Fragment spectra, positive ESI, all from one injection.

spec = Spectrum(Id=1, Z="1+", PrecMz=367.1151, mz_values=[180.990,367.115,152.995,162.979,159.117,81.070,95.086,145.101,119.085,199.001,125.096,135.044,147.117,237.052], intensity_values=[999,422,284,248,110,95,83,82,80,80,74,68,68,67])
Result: Ranked ion formulas (unconfirmed): C14H24O9P+ (score 0.90, explains 92%). Assuming C14H24O9P+: main product ions: 237.052 C8H14O6P+, 199.001 C4H8O7P+, 180.990 C4H6O6P+, 162.979 C4H4O5P+, 159.117 C12H15+, 152.995 C3H6O5P+, 147.117 C11H15+, 145.101 C11H13+, 135.044 C8H7O2+, 125.096 C8H13O+, 119.085 C9H11+, 95.086 C7H11+, 81.070 C6H9+. tR 262 s.

spec = Spectrum(Id=2, Z="1+", PrecMz=419.2406, mz_values=[419.240,69.070,89.060,81.070,401.266,133.086,95.085,83.086,147.117,119.086,121.101,97.101,107.086,303.156], intensity_values=[999,156,144,105,101,81,70,69,68,66,65,61,57,56], ion=["C22H36NaO6+ precursor","C5H9+","","C6H9+","","","C7H11+","C6H11+","C11H15+","C9H11+","C9H13+","C7H13+","C8H11+","C16H24NaO4+"])
Result: Ion C22H36NaO6+, likely [M+Na]+ of C22H36O6; structure open. A better scan would help confirm this. tR 262 s.

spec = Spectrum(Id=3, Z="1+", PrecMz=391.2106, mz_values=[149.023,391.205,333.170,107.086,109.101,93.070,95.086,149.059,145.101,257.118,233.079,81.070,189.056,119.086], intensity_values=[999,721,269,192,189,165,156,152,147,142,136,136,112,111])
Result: Fragments with one fitting formula: 119.086 C9H11+, 109.101 C8H13+, 107.086 C8H11+, 95.086 C7H11+, 93.070 C7H9+, 81.070 C6H9+. tR 263 s.

spec = Spectrum(Id=4, Z="1+", PrecMz=381.1884, mz_values=[381.188,211.094,81.070,363.215,335.221,71.049,155.107,123.081,109.101,95.085,195.098,125.096,133.101,157.101], intensity_values=[999,168,118,109,83,80,79,78,74,70,66,63,63,61], ion=["C18H30NaO7+ precursor","C9H16NaO4+","C6H9+","","","C4H7O+","C9H15O2+","C8H11O+","C8H13+","C7H11+","C9H16NaO3+","C8H13O+","C10H13+","C12H13+"])
Result: Best ion formula, uncertain: C18H30NaO7+. tR 264 s.

spec = Spectrum(Id=5, Z="1+", PrecMz=695.2885, mz_values=[253.159,169.101,131.085,91.054,141.070,129.070,105.070,95.049,117.070,695.285,195.117,155.085,67.055,79.054], intensity_values=[999,948,582,441,437,433,404,400,400,388,382,352,351,313], ion=["C18H21O+","C13H13+","C10H11+","C7H7+","C11H9+","C10H9+","C8H9+","C6H7O+","C9H9+","C32H48NaO15+ precursor","C15H15+","C12H11+","C5H7+","C6H7+"])
Result: Ion C32H48NaO15+, likely [M+Na]+ of C32H48O15; structure open. This ion alone may not settle the call. tR 266 s.

spec = Spectrum(Id=6, Z="1+", PrecMz=319.2245, mz_values=[319.225,257.267,301.180,151.039,109.101,81.070,125.096,301.216,149.095,95.086,107.086,278.144,93.070,121.065], intensity_values=[999,58,54,52,41,37,34,34,30,29,28,27,26,26], ion=["C18H32NaO3+ precursor","","","","C8H13+","C6H9+","C8H13O+","","C10H13O+","C7H11+","C8H11+","","C7H9+","C8H9O+"])
Result: The ion is C18H32NaO3+. This ion alone may not settle the call. tR 266 s.

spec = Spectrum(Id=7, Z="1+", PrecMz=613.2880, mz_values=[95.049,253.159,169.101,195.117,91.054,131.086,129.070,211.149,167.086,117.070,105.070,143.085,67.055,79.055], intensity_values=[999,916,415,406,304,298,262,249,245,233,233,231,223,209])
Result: Fragments with one fitting formula: 169.101 C13H13+, 167.086 C13H11+, 143.085 C11H11+, 131.086 C10H11+, 129.070 C10H9+, 117.070 C9H9+, 105.070 C8H9+, 95.049 C6H7O+, 91.054 C7H7+, 79.055 C6H7+, 67.055 C5H7+. Ranked ion formulas (unconfirmed): C34H42N2NaO7+ (score 0.11, explains 100%). tR 267 s.

spec = Spectrum(Id=8, Z="1+", PrecMz=750.3533, mz_values=[253.159,95.049,313.180,195.117,211.148,91.054,169.101,131.086,167.086,129.070,117.070,143.086,373.202,235.148], intensity_values=[999,881,567,565,303,258,241,236,210,203,199,190,183,180], ion=["C18H21O+","C6H7O+","C20H25O3+","C15H15+","C16H19+","C7H7+","C13H13+","C10H11+","C13H11+","C10H9+","C9H9+","C11H11+","C22H29O5+","C18H19+"])
Result: Ion C34H56NO17+, likely [M+NH4]+ of C34H52O17; structure open. tR 267 s.

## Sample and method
Organism: Homo sapiens
Mass spectrometer: Q Exactive
Preparation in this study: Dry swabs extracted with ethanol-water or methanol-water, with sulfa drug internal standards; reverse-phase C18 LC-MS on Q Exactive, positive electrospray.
Sample metadata: clinical group: Staphylococcus aureus device infection; treatment: bacteriophage therapy with antibiotics; time: day 16; material: skin swab; method: C18 reverse phase, positive ESI, Q Exactive; extract: ethanol-water (1:1)
Title: Bacteriophage
Tags: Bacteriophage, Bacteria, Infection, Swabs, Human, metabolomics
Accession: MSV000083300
